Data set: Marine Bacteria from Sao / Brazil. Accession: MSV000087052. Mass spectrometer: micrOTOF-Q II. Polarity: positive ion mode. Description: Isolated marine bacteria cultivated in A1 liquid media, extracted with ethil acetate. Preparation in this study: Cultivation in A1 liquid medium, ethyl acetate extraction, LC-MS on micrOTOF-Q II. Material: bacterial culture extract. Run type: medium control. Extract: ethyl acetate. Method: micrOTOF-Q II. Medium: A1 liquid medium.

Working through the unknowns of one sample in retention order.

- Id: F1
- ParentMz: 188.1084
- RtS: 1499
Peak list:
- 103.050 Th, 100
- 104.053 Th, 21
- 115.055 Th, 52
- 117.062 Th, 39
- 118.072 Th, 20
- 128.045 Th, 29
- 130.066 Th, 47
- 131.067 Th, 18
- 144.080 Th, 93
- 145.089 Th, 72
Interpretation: The ion is C12H14NO+. Some main peaks are unassigned, so the spectrum may be mixed.

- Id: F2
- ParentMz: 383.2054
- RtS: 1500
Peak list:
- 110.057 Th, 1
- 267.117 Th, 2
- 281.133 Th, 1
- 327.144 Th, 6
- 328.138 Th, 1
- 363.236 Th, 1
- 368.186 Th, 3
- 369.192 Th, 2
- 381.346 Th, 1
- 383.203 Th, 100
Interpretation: Best ion formula, uncertain: C18H32NaO7+.

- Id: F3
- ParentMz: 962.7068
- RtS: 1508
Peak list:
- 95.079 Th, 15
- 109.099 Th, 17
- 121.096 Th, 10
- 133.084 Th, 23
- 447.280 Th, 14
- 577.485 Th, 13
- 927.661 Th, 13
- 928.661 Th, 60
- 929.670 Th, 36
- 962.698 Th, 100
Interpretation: Neutral losses: H2O + NH3 to 927.661. Formula: undetermined. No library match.

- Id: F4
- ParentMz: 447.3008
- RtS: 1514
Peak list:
- 106.064 Th, 4 = C7H8N+
- 278.161 Th, 3
- 311.122 Th, 3
- 320.201 Th, 45 = C22H26NO+
- 321.202 Th, 6
- 331.158 Th, 5
- 347.177 Th, 5
- 348.194 Th, 100 = C23H26NO2+
- 349.200 Th, 23
- 350.202 Th, 5
Interpretation: Best ion formula, uncertain: C29H39N2O2+. Confidence 0.58.

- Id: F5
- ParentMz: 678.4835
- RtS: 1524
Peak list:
- 121.064 Th, 4 = C8H9O+
- 133.085 Th, 3
- 291.232 Th, 8 = C19H31O2+
- 335.256 Th, 6
- 509.452 Th, 3
- 535.308 Th, 4 = C30H44N2NaO5+
- 661.451 Th, 52 = C39H62N2NaO5+
- 662.453 Th, 22
- 663.455 Th, 6
- 678.477 Th, 100 = precursor
Interpretation: Best ion formula, uncertain: C39H65N3NaO5+. Confidence 0.51.

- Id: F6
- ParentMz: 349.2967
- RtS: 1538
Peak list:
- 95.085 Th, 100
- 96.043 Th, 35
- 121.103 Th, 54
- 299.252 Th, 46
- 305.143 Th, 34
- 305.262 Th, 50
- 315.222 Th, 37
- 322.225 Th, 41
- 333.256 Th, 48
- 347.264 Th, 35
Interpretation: Formula: undetermined. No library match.

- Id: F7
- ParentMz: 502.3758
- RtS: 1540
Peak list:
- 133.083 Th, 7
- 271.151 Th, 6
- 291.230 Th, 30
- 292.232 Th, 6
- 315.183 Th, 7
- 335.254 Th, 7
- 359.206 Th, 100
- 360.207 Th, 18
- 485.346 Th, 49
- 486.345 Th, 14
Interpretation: Neutral losses: NH3 to 485.346. Formula: undetermined. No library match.

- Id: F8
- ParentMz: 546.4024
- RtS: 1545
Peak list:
- 121.064 Th, 10 = C8H9O+
- 133.086 Th, 11
- 291.231 Th, 36 = C19H31O2+
- 315.180 Th, 7 = C16H27O6+
- 335.258 Th, 18
- 403.232 Th, 66 = C20H35O8+
- 404.234 Th, 14
- 529.373 Th, 100 = C29H53O8+
- 530.376 Th, 33
- 546.399 Th, 30 = precursor
Interpretation: Likely formula C29H52O8 ([M+NH4]+, ion C29H56NO8+). Class: Benzene and substituted derivatives. Confidence 0.89.
Ranked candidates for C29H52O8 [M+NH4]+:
- CCCCCCC(C)(C)c1ccc(OCCOCCOCCOCCOCCOCCOCCO)cc1 8%
- CCCCCCCCCc1ccc(OCCOCCOCCOCCOCCOCCOCCO)cc1 5%
- other 87%

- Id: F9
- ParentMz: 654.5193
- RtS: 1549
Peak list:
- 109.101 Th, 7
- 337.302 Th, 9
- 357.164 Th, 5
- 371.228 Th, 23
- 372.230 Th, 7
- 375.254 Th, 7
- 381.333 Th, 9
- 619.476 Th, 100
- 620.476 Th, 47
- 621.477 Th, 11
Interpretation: Neutral losses: H2O + NH3 to 619.476. By mass alone: 109.101 C8H13+. Formula: undetermined. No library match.

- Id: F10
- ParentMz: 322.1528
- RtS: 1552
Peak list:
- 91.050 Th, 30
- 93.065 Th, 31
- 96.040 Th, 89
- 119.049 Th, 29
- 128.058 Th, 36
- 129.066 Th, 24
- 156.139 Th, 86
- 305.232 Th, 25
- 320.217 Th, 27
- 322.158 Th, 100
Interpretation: Formula: undetermined. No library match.

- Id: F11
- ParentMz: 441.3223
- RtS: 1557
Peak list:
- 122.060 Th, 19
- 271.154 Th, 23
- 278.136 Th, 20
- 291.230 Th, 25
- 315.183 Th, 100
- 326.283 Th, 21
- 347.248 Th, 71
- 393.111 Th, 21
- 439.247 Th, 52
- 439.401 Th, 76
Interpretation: Best ion formula, uncertain: C25H45O6+. This ion alone may not settle the call.

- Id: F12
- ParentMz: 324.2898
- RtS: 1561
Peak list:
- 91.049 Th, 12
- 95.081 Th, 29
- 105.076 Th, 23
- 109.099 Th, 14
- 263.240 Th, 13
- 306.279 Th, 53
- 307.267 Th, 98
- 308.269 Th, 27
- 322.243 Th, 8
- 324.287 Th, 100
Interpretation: The ion is C20H38NO2+.

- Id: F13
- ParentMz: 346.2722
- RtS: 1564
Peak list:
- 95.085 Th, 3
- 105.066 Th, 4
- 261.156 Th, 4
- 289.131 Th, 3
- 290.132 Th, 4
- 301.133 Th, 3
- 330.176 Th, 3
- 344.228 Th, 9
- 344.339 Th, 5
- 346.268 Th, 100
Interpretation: The ion is C20H37NNaO2+. This ion alone may not settle the call.

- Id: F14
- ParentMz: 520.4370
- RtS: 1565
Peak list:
- 105.067 Th, 4
- 466.403 Th, 100 = C32H52NO+
- 467.405 Th, 32
- 468.412 Th, 5
- 484.412 Th, 48 = C32H54NO2+
- 485.417 Th, 16
- 487.403 Th, 3
- 502.422 Th, 30 = C32H56NO3+
- 503.425 Th, 9
- 520.436 Th, 34 = precursor
Interpretation: [M+H]+ of C32H57NO4; a weak lead is CCCCCCCCNC(=O)CCC(C)C1CCC2C3C(O)CC4CC(O)CCC4(C)C3CC(O)C12C or something close to it. Class: Steroids and steroid derivatives. Confidence 0.51.
Ranked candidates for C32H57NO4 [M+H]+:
- CCCCCCCCNC(=O)CCC(C)C1CCC2C3C(O)CC4CC(O)CCC4(C)C3CC(O)C12C 41%
- other 59%

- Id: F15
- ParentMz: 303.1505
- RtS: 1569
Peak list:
- 116.049 Th, 5 = C8H6N+
- 259.121 Th, 9 = C18H15N2+
- 260.133 Th, 19
- 261.114 Th, 7
- 273.132 Th, 7
- 275.120 Th, 13
- 287.114 Th, 10 = C19H15N2O+
- 288.124 Th, 30
- 289.128 Th, 8
- 303.150 Th, 100 = precursor
Interpretation: Best ion formula, uncertain: C20H19N2O+. Confidence 0.65.

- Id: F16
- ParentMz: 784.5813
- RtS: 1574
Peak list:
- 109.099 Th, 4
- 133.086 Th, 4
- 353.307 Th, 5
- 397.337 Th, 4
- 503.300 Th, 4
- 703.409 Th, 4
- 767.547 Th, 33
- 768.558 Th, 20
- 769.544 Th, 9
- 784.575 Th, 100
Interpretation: Neutral losses: NH3 to 767.547. Formula: undetermined. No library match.

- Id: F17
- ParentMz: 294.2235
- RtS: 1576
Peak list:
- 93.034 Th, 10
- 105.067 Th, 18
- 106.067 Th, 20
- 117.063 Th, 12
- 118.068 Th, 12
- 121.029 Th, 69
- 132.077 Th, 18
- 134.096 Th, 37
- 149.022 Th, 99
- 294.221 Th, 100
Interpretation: By mass alone: 134.096 C9H12N+. Formula: undetermined. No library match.

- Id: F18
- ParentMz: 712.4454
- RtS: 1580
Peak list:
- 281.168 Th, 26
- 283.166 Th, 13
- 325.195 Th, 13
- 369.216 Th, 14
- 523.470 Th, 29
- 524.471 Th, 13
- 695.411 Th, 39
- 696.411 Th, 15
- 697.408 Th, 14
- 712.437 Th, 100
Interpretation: Neutral losses: NH3 to 695.411. Candidate ion formulas, none certain: C34H67NO12P+, score 0.26. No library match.

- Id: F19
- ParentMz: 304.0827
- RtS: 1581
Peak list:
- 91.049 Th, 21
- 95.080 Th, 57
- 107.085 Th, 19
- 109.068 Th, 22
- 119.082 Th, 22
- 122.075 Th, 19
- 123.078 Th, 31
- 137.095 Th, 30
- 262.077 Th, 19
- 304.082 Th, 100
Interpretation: By mass alone: 107.085 C8H11+. Formula: undetermined. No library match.

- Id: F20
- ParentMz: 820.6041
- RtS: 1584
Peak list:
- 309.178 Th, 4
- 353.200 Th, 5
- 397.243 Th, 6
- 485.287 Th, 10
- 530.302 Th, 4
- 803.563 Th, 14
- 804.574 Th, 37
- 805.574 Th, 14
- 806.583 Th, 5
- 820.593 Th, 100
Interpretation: Formula: undetermined. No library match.

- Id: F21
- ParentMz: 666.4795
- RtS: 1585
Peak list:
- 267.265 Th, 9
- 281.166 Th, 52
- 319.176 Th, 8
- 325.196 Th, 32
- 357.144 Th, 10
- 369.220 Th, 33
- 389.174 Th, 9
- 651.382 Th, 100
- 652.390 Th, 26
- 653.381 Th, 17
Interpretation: Best ion formula, uncertain: C32H69NNaO11+. This ion alone may not settle the call. Some main peaks are unassigned, so the spectrum may be mixed.

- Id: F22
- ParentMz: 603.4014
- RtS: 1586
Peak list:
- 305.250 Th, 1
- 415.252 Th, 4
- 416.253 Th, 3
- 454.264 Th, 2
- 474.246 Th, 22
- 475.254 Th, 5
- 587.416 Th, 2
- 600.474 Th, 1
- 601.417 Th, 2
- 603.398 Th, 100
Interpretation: Candidate ion formulas, none certain: C34H55N2O7+, score 0.33. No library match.

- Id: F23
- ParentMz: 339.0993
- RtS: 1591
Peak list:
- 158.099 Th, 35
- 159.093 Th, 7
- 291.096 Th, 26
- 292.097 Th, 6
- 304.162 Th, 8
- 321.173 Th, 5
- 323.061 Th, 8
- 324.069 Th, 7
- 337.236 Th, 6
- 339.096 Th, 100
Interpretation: Formula: undetermined. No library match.

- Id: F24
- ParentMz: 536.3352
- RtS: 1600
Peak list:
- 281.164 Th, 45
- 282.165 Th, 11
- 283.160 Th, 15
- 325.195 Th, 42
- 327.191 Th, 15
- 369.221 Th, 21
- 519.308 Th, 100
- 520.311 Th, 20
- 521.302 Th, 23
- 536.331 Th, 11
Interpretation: Candidate ion formulas, none certain: C28H46N3O7+, score 0.47. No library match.

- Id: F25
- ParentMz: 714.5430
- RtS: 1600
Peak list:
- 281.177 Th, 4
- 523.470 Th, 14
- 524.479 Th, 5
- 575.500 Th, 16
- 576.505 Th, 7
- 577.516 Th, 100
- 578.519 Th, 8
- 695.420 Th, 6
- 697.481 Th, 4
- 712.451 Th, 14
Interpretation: Candidate ion formulas, none certain: C38H78NNaO7P+, score 0.18; C40H77NO7P+, score 0.11. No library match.

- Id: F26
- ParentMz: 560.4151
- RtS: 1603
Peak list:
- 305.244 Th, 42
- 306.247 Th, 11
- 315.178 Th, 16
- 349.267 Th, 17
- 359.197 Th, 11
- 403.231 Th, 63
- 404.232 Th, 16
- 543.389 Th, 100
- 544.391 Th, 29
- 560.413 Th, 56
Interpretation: Formula: undetermined. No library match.

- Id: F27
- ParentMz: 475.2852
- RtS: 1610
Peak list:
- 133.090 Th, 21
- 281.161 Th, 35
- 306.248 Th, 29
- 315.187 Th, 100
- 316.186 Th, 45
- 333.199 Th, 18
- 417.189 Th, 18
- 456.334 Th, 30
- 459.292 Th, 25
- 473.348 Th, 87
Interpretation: Formula: undetermined. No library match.

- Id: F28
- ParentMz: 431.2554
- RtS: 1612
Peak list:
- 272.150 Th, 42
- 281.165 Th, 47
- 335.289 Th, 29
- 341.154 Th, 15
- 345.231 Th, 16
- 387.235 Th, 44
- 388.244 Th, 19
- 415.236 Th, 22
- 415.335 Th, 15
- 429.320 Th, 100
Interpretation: Neutral losses: HNCO to 388.244. Formula: undetermined. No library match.

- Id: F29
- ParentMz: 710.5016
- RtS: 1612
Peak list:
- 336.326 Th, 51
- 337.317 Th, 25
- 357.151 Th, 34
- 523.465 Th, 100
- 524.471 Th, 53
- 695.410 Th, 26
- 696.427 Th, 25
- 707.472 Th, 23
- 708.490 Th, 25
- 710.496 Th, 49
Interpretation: Candidate ion formulas, none certain: C38H68N3O9+, score 0.09. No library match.

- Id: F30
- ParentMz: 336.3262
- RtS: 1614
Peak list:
- 91.051 Th, 16
- 95.082 Th, 60
- 105.073 Th, 18
- 107.084 Th, 14 = C8H11+
- 109.100 Th, 40 = C8H13+
- 301.288 Th, 74 = C22H37+
- 302.289 Th, 33
- 319.298 Th, 100 = C22H39O+
- 320.302 Th, 39
- 336.323 Th, 53 = precursor
Interpretation: Best ion formula, uncertain: C22H42NO+. Confidence 0.79.

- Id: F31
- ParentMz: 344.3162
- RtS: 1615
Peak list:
- 88.071 Th, 2
- 106.085 Th, 100 = C4H12NO2+
- 107.088 Th, 7
- 283.261 Th, 50 = C18H35O2+
- 284.267 Th, 9
- 326.308 Th, 14
- 327.303 Th, 4
- 344.314 Th, 69 = precursor
Interpretation: [M+H]+ of C20H41NO3; probably N,N-bis(2-hydroxyethyl)hexadecanamide, CCCCCCCCCCCCCCCC(=O)N(CCO)CCO or a near isomer. Confidence 0.77.
Ranked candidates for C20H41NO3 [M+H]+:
- N,N-bis(2-hydroxyethyl)hexadecanamide, CCCCCCCCCCCCCCCC(=O)N(CCO)CCO 77%
- other 23%

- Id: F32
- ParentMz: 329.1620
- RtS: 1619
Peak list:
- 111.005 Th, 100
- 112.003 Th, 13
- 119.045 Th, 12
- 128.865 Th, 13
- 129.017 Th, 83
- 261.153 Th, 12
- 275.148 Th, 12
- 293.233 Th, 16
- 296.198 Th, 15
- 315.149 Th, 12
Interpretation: By mass alone: 112.003 C4H2NO3+. Candidate ion formulas, none certain: C17H21N4O3+, score 0.26. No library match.

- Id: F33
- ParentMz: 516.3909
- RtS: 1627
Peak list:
- 121.063 Th, 10 = C8H9O+
- 133.084 Th, 16
- 291.229 Th, 14
- 305.246 Th, 32
- 349.277 Th, 7
- 359.207 Th, 100 = C18H31O7+
- 360.209 Th, 16
- 499.362 Th, 67 = C28H51O7+
- 500.359 Th, 21 = C27H50NO7+
- 514.416 Th, 7
Interpretation: Best ion formula, uncertain: C28H54NO7+. Confidence 0.82.

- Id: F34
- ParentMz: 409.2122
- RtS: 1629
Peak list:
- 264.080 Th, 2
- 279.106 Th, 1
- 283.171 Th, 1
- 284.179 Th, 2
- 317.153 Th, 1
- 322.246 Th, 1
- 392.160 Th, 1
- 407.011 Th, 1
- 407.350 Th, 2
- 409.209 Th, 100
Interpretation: Formula: undetermined. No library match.
